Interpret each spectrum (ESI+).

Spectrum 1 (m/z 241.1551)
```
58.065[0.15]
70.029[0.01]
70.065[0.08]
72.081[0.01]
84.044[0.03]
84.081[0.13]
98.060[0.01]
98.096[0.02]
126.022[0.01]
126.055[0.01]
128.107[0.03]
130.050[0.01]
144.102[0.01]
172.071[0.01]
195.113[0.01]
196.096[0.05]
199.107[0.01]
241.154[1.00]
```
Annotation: Ion formula probably C12H21N2O3+. Confidence 0.74. Retention 65 s.
Possible structures (probability): N,N-dimethyl-prolyl-proline, C[N+]1(C)CCCC1C(=O)N1CCCC1C(=O)O as [M]+ 0.21 | CN1CCCC(C(=O)N2CCCC2C(=O)O)C1 as [M+H]+ 0.06 | not listed 0.73
Peak formulas, by exact mass: 58.065 C3H8N+ (C9H13NO3 lost) | 70.029 C3H4NO+ (C9H17NO2 lost) | 70.065 C4H8N+ (C8H13NO3 lost) | 72.081 C4H10N+ (C8H11NO3 lost) | 84.044 C4H6NO+ (C8H15NO2 lost) | 84.081 C5H10N+ (C7H11NO3 lost) | 98.060 C5H8NO+ (C7H13NO2 lost) | 98.096 C6H12N+ (C6H9NO3 lost) | 126.055 C6H8NO2+ (C6H13NO lost) | 128.107 C7H14NO+ (C5H7NO2 lost) | 130.050 C5H8NO3+ (C7H13N lost) | 144.102 C7H14NO2+ (C5H7NO lost) | 195.113 C10H15N2O2+ (C2H6O lost) | 196.096 C10H14NO3+ (C2H7N lost) | 199.107 C9H15N2O3+ (C3H6 lost) | 241.154 C12H21N2O3+ precursor

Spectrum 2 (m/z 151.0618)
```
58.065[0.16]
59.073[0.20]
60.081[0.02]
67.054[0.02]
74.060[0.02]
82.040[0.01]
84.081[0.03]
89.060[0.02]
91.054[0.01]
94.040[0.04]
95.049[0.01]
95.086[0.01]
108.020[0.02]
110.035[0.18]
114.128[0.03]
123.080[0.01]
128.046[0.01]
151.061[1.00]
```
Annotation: Composition C6H7N4O+; not identified further. Retention 68 s.

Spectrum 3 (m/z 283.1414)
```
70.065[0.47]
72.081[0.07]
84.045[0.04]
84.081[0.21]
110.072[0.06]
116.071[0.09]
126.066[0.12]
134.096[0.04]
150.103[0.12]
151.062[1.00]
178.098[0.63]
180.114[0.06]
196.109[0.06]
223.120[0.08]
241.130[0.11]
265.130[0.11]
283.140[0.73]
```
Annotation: Likely formula C12H18N4O4 ([M+H]+, ion C12H19N4O4+). This scan alone may not settle the call. Confidence 0.71. Retention 66 s.
Possible structures for C12H18N4O4 [M+H]+ (probability): CC(=O)NC(CCCNc1nc(C)cc(=O)[nH]1)C(=O)O (in silico) 0.13 | not listed 0.87
Peak formulas, by exact mass: 70.065 C4H8N+ | 72.081 C4H10N+ | 84.045 C4H6NO+ (C8H13N3O3 lost) | 84.081 C5H10N+ (C7H9N3O4 lost) | 110.072 C5H8N3+ (C7H11NO4 lost) | 116.071 C5H10NO2+ (C7H9N3O2 lost) | 126.066 C5H8N3O+ (C7H11NO3 lost) | 134.096 C9H12N+ (C3H7N3O4 lost) | 150.103 C8H12N3+ (C4H7NO4 lost) | 151.062 C6H7N4O+ (C6H12O3 lost) | 178.098 C9H12N3O+ (C3H7NO3 lost) | 180.114 C9H14N3O+ (C3H5NO3 lost) | 196.109 C9H14N3O2+ (C3H5NO2 lost) | 241.130 C10H17N4O3+ (C2H2O lost) | 265.130 C12H17N4O3+ (H2O lost) | 283.140 C12H19N4O4+ precursor

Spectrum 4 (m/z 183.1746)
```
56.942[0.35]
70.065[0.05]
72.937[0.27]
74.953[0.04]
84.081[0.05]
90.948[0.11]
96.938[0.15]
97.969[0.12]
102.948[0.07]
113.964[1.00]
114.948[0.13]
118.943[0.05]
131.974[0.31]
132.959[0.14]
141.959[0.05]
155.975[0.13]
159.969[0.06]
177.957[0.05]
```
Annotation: Ion formula probably C12H23O+. This scan alone may not settle the call. Some main peaks are unassigned, so the spectrum may be mixed. Retention 62 s.

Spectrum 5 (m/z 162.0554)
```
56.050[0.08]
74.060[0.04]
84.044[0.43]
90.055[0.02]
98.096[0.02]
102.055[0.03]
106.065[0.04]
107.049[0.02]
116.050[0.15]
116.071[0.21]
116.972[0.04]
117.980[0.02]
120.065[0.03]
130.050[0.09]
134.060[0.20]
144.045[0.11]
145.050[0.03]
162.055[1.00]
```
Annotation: Likely formula C9H7NO2 ([M+H]+, ion C9H8NO2+). Retention 67 s.

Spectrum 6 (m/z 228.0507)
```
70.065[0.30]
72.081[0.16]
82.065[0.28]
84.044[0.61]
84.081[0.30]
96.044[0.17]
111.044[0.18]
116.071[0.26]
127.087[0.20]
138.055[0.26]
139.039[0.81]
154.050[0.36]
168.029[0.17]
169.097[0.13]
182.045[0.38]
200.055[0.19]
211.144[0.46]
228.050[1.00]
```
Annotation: Likely formula C9H9NO6 ([M+H]+, ion C9H10NO6+). Confidence 0.76. Retention 68 s.
Peak formulas, by exact mass: 82.065 C5H8N+ (C4H2O6 lost) | 84.044 C4H6NO+ (C5H4O5 lost) | 96.044 C5H6NO+ (C4H4O5 lost) | 111.044 C6H7O2+ (C3H3NO4 lost) | 138.055 C7H8NO2+ (C2H2O4 lost) | 139.039 C7H7O3+ (C2H3NO3 lost) | 154.050 C7H8NO3+ (C2H2O3 lost) | 168.029 C7H6NO4+ (C2H4O2 lost) | 182.045 C8H8NO4+ (CH2O2 lost) | 200.055 C8H10NO5+ (CO lost) | 228.050 C9H10NO6+ precursor

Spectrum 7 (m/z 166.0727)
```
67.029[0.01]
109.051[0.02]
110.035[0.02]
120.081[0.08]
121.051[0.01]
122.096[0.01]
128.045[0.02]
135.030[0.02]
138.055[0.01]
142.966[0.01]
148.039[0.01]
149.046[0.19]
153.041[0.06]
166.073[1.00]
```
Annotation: [M+H]+ of C6H7N5O; a weak lead is 1-Methylguanine, Cn1c(N)nc2nc[nH]c2c1=O or something close to it. Likely class: Imidazopyrimidines. Confidence 0.60. Retention 65 s.
Possible structures for C6H7N5O [M+H]+ (probability): 1-Methylguanine, Cn1c(N)nc2nc[nH]c2c1=O 0.38 | Cn1c(=O)[nH]c2[nH]cnc2c1=N 0.05 | not listed 0.57
Peak formulas, by exact mass: 67.029 C3H3N2+ (C3H5N3O lost) | 109.051 C4H5N4+ (C2H3NO lost) | 110.035 C4H4N3O+ (C2H4N2 lost) | 121.051 C5H5N4+ (CH3NO lost) | 135.030 C5H3N4O+ (CH5N lost) | 149.046 C6H5N4O+ (NH3 lost) | 166.073 C6H8N5O+ precursor

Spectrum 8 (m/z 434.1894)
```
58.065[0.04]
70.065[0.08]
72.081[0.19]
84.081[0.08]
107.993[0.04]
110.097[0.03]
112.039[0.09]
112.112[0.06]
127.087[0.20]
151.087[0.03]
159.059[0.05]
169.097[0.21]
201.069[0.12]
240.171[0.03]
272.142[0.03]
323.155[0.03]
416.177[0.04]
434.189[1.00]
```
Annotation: Likely formula C17H31N5O4S2 ([M+H]+, ion C17H32N5O4S2+). Likely class: Carboxylic acids and derivatives. Confidence 0.85. Retention 72 s.
Peak formulas, by exact mass: 58.065 C3H8N+ | 70.065 C4H8N+ | 72.081 C4H10N+ | 84.081 C5H10N+ | 107.993 C2H6NS2+ | 110.097 C7H12N+ | 112.039 C5H6NO2+ | 112.112 C7H14N+ | 127.087 C6H11N2O+ | 151.087 C8H11N2O+ | 159.059 C6H11N2OS+ | 169.097 C8H13N2O2+ | 240.171 C12H22N3O2+ (C5H10N2O2S2 lost) | 272.142 C12H22N3O2S+ (C5H10N2O2S lost) | 434.189 C17H32N5O4S2+ precursor

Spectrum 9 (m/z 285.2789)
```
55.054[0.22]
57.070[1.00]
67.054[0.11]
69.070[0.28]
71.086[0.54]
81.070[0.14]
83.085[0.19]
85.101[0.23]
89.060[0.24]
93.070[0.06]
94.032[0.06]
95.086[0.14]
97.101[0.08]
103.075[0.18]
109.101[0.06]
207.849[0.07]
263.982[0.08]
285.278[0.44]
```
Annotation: [M+H]+ of C18H36O2; a weak lead is stearic acid, CCCCCCCCCCCCCCCCCC(=O)O or something close to it. Likely class: Fatty Acyls. Confidence 0.52. Retention 61 s.
Possible structures for C18H36O2 [M+H]+ (probability): stearic acid, CCCCCCCCCCCCCCCCCC(=O)O 0.52 | ethyl hexadecanoate, CCCCCCCCCCCCCCCC(=O)OCC 0.06 | not listed 0.42
Peak formulas, by exact mass: 55.054 C4H7+ | 57.070 C4H9+ | 67.054 C5H7+ | 69.070 C5H9+ | 71.086 C5H11+ | 81.070 C6H9+ | 83.085 C6H11+ | 85.101 C6H13+ | 93.070 C7H9+ (C11H28O2 lost) | 95.086 C7H11+ (C11H26O2 lost) | 97.101 C7H13+ (C11H24O2 lost) | 103.075 C5H11O2+ (C13H26 lost) | 109.101 C8H13+ (C10H24O2 lost) | 285.278 C18H37O2+ precursor

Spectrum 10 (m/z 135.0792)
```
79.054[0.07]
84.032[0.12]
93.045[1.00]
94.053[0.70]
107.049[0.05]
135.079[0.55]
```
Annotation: Small ions: 93.045 C5H5N2+, 79.054 C6H7+. Retention 62 s.

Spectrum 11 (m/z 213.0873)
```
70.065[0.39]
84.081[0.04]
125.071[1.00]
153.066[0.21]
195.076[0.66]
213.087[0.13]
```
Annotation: [M+H]+ of C9H12N2O4; a weak lead is O=C(O)CC1NC(=O)C2CCCN2C1=O or something close to it. Confidence 0.56. Retention 69 s.
Possible structures for C9H12N2O4 [M+H]+ (probability): O=C(O)CC1NC(=O)C2CCCN2C1=O 0.56 | not listed 0.44
Peak formulas, by exact mass: 70.065 C4H8N+ (C5H5NO4 lost) | 84.081 C5H10N+ (C4H3NO4 lost) | 125.071 C6H9N2O+ (C3H4O3 lost) | 153.066 C7H9N2O2+ (C2H4O2 lost) | 195.076 C9H11N2O3+ (H2O lost) | 213.087 C9H13N2O4+ precursor

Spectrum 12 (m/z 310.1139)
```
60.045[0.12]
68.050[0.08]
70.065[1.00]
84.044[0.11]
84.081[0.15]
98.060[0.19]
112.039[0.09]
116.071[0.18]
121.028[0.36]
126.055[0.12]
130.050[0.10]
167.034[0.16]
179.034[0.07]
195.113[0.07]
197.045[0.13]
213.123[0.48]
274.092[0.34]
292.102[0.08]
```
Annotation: Likely N-acetylneuraminate, CC(=O)NC1C(O)CC(O)(C(=O)O)OC1C(O)C(O)CO or a close isomer (C11H19NO9, [M+H]+). Likely class: Organooxygen compounds. Confidence 0.87. Retention 70 s.
Possible structures for C11H19NO9 [M+H]+ (probability): N-acetylneuraminate, CC(=O)NC1C(O)CC(O)(C(=O)O)OC1C(O)C(O)CO 0.47 | Aceneuramic acid, CC(=O)NC(C(O)CC(=O)C(=O)O)C(O)C(O)C(O)CO 0.09 | CC(=O)NC(C(O)C(O)CO)C1OC(O)(C(=O)O)CC1O 0.05 | not listed 0.39
Peak formulas, by exact mass: 60.045 C2H6NO+ | 68.050 C4H6N+ | 70.065 C4H8N+ | 84.044 C4H6NO+ | 84.081 C5H10N+ | 98.060 C5H8NO+ | 112.039 C5H6NO2+ (C6H14O7 lost) | 116.071 C5H10NO2+ (C6H10O7 lost) | 121.028 C7H5O2+ (C4H15NO7 lost) | 126.055 C6H8NO2+ (C5H12O7 lost) | 130.050 C5H8NO3+ (C6H12O6 lost) | 167.034 C8H7O4+ (C3H13NO5 lost) | 179.034 C9H7O4+ (C2H13NO5 lost) | 197.045 C9H9O5+ (C2H11NO4 lost) | 274.092 C11H16NO7+ (2 H2O lost) | 292.102 C11H18NO8+ (H2O lost)

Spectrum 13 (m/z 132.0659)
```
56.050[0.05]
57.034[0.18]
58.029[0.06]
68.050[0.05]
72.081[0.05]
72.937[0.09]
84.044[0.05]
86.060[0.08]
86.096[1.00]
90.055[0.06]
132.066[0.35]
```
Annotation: Composition C5H10NO3+; not identified further. Some main peaks are unassigned, so the spectrum may be mixed. Retention 74 s.

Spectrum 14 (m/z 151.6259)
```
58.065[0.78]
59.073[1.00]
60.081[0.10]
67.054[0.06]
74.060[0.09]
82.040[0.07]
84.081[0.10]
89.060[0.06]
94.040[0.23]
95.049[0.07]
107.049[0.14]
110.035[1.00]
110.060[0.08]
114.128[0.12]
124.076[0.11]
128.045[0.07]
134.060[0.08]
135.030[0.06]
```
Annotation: Unassigned. Retention 73 s.

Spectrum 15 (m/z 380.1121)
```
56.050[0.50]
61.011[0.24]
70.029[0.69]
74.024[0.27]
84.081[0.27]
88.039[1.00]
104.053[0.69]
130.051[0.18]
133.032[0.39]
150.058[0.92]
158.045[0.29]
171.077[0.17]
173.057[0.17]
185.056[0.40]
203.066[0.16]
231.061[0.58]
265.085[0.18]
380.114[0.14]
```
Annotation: [M+H]+ of C13H21N3O8S; a weak lead is Met-Asp-Asp, CSCCC(N)C(=O)NC(CC(=O)O)C(=O)NC(CC(=O)O)C(=O)O or something close to it. Confidence 0.51. Retention 74 s.
Peak formulas, by exact mass: 56.050 C3H6N+ | 61.011 C2H5S+ | 70.029 C3H4NO+ | 74.024 C2H4NO2+ | 84.081 C5H10N+ | 88.039 C3H6NO2+ | 104.053 C4H10NS+ | 130.051 C5H8NO3+ | 133.032 C5H9O2S+ | 150.058 C5H12NO2S+ | 158.045 C6H8NO4+ | 171.077 C7H11N2O3+ | 173.057 C6H9N2O4+ | 185.056 C7H9N2O4+ (C6H13NO4S lost) | 203.066 C7H11N2O5+ (C6H11NO3S lost) | 231.061 C8H11N2O6+ (C5H11NO2S lost) | 265.085 C9H17N2O5S+ (C4H5NO3 lost) | 380.114 C13H22N3O8S+ precursor

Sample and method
Species: Mus musculus
MS platform: Q Exactive
Method: Q Exactive
Material: feces
Strain: C57BL/6J
Project: Hyperglycemic Gut Antibiotic Resilience
